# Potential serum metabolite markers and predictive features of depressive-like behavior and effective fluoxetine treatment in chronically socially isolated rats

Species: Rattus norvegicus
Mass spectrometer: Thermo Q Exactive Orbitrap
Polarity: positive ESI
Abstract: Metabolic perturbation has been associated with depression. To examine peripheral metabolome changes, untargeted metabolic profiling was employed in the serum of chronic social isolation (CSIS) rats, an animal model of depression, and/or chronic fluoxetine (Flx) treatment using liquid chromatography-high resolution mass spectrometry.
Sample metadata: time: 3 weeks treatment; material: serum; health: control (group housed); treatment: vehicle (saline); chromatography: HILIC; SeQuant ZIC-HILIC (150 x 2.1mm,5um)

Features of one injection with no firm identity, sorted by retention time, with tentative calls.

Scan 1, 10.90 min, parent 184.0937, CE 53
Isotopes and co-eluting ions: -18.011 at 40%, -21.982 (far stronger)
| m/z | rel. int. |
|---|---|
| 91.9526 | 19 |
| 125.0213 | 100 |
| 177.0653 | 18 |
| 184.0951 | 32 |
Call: Ion C7H15NNaO3+, likely [M+Na]+ of C7H15NO3; structure open. Class: Organonitrogen compounds. This ion alone may not settle the call.
Assigned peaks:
  m/z 125.0213 C4H6NaO3+ loss of C3H9N
  m/z 184.0951 precursor

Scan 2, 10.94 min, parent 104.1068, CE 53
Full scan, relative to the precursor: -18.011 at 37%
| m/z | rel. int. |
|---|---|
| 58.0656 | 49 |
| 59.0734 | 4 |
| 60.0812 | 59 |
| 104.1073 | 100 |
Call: [M]+ of C5H14NO; a weak lead is Choline, C[N+](C)(C)CCO or something close to it.
Assigned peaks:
  m/z 58.0656 C3H8N+ loss of C2H6O
  m/z 60.0812 C3H10N+ loss of C2H4O
  m/z 104.1073 precursor
Chance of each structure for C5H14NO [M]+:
  Choline, C[N+](C)(C)CCO 46%
  something else 54%

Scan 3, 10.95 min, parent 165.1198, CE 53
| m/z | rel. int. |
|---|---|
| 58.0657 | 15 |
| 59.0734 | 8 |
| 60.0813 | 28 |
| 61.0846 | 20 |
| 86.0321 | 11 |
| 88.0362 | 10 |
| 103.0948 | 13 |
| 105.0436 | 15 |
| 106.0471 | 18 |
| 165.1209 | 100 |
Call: Neutral losses: C3H9N to 106.0471.

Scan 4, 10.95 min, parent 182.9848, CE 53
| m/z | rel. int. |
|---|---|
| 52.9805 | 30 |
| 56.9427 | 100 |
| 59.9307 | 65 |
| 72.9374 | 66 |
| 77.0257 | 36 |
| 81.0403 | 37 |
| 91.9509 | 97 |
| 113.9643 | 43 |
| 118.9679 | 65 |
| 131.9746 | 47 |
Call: Reads as inorganic or metal-containing ion.

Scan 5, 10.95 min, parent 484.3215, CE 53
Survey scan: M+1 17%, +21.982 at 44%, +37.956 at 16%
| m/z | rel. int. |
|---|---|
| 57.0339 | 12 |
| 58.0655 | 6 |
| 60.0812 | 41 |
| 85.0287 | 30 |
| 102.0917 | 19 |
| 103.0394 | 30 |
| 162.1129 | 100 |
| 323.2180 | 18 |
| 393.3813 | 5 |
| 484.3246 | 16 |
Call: Unassigned.

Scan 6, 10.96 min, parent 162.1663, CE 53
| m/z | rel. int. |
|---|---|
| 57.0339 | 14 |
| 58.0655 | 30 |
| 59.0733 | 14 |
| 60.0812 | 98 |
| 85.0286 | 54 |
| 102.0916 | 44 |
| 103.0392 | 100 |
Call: Not annotated. The spectrum may be mixed.

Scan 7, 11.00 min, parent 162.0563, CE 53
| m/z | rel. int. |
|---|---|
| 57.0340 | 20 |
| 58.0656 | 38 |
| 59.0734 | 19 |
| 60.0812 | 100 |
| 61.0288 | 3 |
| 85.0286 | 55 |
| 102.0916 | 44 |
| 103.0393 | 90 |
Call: Unknown. The spectrum may be mixed.

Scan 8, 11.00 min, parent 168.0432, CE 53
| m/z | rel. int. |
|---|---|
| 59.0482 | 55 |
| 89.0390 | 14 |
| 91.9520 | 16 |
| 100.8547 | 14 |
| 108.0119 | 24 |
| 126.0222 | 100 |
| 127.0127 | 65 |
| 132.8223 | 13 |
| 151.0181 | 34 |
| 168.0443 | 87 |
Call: Best ion formula, uncertain: C3H10N3O3S+. The call may need more than this one scan.
Assigned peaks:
  m/z 108.0119 C2H6NO2S+ loss of CH4N2O
  m/z 126.0222 C2H8NO3S+ loss of CH2N2
  m/z 151.0181 C3H7N2O3S+ loss of NH3
  m/z 168.0443 precursor

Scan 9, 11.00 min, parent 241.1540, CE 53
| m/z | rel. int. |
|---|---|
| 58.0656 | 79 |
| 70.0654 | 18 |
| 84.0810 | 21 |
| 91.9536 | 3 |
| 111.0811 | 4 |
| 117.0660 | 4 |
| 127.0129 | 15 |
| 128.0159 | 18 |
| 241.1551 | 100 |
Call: The ion is C12H21N2O3+. Class: Carboxylic acids and derivatives. This scan alone may not settle the call.
Assigned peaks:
  m/z 58.0656 C3H8N+
  m/z 70.0654 C4H8N+
  m/z 84.0810 C5H10N+
  m/z 111.0811 C7H11O+
  m/z 117.0660 C4H9N2O2+
  m/z 241.1551 precursor
Chance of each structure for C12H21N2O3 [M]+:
  N,N-dimethyl-prolyl-proline, C[N+]1(C)CCCC1C(=O)N1CCCC1C(=O)O 29%
  something else 71%

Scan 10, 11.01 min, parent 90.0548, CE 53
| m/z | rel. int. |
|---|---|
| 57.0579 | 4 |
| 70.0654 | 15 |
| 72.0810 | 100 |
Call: The ion is C3H8NO2+. Some main peaks are unassigned, so the spectrum may be mixed.

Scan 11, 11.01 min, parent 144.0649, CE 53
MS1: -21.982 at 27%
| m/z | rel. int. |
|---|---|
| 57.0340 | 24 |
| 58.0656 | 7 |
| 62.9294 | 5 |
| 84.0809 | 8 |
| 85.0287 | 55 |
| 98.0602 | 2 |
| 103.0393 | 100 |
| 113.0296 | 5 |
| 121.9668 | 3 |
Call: Ranked ion formulas (unconfirmed): C6H10NO3+ (score 0.82, explains 80%). Under C6H10NO3+: fragment formulas: 103.0393 C4H7O3+, 85.0287 C4H5O2+, 58.0656 C3H8N+, 57.0340 C3H5O+.

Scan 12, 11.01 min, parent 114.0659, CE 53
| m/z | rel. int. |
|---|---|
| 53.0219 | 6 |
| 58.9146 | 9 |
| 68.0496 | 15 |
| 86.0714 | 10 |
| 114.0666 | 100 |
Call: The ion is C4H8N3O+.

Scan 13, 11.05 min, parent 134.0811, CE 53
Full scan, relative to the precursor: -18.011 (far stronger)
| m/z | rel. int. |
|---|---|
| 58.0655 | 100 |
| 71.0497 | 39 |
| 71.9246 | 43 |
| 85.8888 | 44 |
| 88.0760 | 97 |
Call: Ion C5H12NO3+, likely [M+H]+ of C5H11NO3; structure open.
Assigned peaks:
  m/z 58.0655 C3H8N+ loss of C2H4O3
  m/z 71.0497 C4H7O+ loss of CH5NO2
  m/z 88.0760 C4H10NO+ loss of CH2O2
Chance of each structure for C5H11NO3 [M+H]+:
  O-methyl-threonine, COC(C)C(N)C(=O)O 35%
  3-(ethylamino)-2-hydroxypropanoic acid, CCNCC(O)C(=O)O 5%
  3-amino-2-hydroxy-3-methylbutanoic acid, CC(C)(N)C(O)C(=O)O 5%
  something else 55%

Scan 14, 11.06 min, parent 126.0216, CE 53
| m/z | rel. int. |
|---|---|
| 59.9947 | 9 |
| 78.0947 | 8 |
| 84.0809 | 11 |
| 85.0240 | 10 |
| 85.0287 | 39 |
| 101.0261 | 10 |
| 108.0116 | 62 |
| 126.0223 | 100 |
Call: The ion is C2H8NO3S+. This scan alone may not settle the call.

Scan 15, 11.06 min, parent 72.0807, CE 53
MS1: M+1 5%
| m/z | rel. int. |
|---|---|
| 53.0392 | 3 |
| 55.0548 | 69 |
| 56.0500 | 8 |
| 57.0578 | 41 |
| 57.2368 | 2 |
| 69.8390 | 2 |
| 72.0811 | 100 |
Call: Ion C4H10N+, likely [M+H]+ of C4H9N; structure open.
Assigned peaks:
  m/z 55.0548 C4H7+ loss of NH3
  m/z 56.0500 C3H6N+ loss of CH4
  m/z 72.0811 precursor
Chance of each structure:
  Pyrrolidine, C1CCNC1 as [M+H]+ 24%
  1-amino-2-methylpropan-2-ol, CC(C)(O)CN as [M+H-H2O]+ 5%
  something else 71%

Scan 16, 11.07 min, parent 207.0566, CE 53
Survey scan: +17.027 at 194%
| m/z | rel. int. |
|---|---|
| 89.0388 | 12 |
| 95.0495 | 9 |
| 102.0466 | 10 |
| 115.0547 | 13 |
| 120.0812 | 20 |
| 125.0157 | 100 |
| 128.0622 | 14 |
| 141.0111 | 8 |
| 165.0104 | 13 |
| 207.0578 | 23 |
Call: Neutral losses: C3H6 to 165.0104. Ranked ion formulas (unconfirmed): C12H12ClO+ (score 0.78, explains 71%); C11H12O2P+ (score 0.13, explains 66%). Under C12H12ClO+: assigned ions: 165.0104 C9H6ClO+, 141.0111 C7H6ClO+, 125.0157 C7H6Cl+, 115.0547 C9H7+, 95.0495 C6H7O+, 89.0388 C7H5+.

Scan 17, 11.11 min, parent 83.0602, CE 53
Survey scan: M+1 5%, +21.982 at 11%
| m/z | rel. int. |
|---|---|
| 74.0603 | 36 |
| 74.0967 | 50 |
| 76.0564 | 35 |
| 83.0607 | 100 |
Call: Best ion formula, uncertain: C4H7N2+. Some main peaks are unassigned, so the spectrum may be mixed.

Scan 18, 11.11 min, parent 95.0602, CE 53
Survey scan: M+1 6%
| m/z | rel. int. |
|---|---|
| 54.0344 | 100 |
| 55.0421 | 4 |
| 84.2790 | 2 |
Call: The ion is C5H7N2+.
Assigned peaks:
  m/z 54.0344 C3H4N+ loss of C2H3N

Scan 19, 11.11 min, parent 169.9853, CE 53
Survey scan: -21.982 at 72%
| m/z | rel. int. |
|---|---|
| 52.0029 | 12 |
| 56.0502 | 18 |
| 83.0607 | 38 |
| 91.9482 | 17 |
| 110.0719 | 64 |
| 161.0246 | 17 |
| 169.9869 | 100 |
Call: No annotation.

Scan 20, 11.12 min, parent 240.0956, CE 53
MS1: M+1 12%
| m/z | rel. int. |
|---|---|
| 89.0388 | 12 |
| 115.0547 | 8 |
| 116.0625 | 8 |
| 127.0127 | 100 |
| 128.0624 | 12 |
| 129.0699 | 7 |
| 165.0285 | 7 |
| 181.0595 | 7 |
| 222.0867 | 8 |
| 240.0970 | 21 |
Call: The ion is C13H17ClNO+. What was isolated is the M+2 isotope of that ion.

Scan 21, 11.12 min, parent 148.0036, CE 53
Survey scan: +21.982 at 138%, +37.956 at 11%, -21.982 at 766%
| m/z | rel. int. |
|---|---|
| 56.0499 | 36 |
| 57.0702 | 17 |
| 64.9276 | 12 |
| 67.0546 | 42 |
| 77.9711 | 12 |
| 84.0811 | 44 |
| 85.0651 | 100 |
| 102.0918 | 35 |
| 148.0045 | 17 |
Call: The ion is C2H7NNaO3S+. This ion alone may not settle the call. Some main peaks are unassigned, so the spectrum may be mixed.

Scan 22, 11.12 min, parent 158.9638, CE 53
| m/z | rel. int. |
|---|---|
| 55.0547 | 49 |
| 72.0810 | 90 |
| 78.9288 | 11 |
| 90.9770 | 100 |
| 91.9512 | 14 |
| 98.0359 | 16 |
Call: No confident match or formula.

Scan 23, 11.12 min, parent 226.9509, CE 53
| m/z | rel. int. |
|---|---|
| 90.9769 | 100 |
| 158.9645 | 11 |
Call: Likely salt cluster ion: C3HO4F3Na3+. This scan alone may not settle the call.

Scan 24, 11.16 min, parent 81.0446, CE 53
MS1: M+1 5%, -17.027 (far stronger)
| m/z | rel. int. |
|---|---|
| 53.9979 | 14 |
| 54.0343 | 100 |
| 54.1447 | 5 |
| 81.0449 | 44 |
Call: Ion C4H5N2+, likely [M+H]+ of C4H4N2; structure open.
Assigned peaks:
  m/z 54.0343 C3H4N+ loss of HCN
  m/z 81.0449 precursor
Chance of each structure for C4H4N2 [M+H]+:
  Pyrimidine, c1cncnc1 29%
  Pyridazine, c1ccnnc1 7%
  Pyrazine, c1cnccn1 7%
  something else 57%

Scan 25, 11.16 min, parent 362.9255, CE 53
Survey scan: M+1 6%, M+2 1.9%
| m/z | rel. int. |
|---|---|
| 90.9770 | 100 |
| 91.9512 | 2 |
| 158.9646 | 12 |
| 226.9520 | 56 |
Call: Reads as inorganic or metal-containing ion.

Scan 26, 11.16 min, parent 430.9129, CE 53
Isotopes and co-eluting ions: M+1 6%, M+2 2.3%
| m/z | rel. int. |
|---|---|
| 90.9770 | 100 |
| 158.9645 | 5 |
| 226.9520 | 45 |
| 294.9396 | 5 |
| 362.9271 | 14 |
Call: Reads as inorganic or metal-containing ion.

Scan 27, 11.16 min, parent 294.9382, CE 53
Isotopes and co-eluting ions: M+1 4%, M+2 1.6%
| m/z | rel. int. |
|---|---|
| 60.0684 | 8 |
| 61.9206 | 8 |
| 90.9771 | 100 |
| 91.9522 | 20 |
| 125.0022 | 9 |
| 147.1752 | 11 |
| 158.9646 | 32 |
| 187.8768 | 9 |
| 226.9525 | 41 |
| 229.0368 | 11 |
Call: Likely salt cluster ion: C4O4F6Na3+.

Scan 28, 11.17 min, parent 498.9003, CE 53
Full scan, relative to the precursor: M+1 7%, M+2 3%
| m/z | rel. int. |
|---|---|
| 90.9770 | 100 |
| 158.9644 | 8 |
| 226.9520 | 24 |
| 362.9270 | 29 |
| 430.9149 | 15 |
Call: Reads as inorganic or metal-containing ion.

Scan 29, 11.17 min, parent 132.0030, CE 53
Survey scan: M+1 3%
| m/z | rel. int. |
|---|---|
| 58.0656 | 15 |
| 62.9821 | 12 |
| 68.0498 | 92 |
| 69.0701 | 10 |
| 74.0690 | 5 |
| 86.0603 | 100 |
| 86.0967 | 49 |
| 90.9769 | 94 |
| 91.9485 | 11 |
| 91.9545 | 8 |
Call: No annotation.

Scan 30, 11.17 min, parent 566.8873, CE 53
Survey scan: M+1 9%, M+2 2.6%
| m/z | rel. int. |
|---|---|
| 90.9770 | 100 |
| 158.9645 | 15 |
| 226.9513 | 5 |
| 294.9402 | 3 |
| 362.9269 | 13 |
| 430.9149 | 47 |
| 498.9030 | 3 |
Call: Reads as inorganic or metal-containing ion.

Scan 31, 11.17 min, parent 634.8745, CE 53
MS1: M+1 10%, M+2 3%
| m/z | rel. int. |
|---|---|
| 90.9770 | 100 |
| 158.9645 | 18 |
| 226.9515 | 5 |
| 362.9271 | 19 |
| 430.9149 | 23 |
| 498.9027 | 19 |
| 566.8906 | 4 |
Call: Reads as inorganic or metal-containing ion.

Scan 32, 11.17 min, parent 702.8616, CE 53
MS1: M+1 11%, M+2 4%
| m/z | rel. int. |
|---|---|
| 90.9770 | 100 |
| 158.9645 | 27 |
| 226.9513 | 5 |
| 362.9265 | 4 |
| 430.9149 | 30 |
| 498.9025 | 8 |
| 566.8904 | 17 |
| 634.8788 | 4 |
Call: Likely salt cluster ion: C10H10O20Na11+.

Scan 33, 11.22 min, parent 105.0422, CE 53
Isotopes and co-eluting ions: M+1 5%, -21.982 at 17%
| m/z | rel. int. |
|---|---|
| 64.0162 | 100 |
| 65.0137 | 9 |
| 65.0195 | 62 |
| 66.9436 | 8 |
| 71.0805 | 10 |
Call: Best ion formula, uncertain: C4H6N2Na+.
Assigned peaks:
  m/z 64.0162 C2H3NNa+ loss of C2H3N

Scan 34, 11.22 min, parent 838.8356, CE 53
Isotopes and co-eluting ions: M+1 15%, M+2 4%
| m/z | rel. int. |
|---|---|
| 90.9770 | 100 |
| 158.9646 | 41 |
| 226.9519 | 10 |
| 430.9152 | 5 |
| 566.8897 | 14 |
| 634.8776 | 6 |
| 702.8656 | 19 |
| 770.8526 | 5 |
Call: Likely salt cluster ion: C12H8O20F6Na11+.
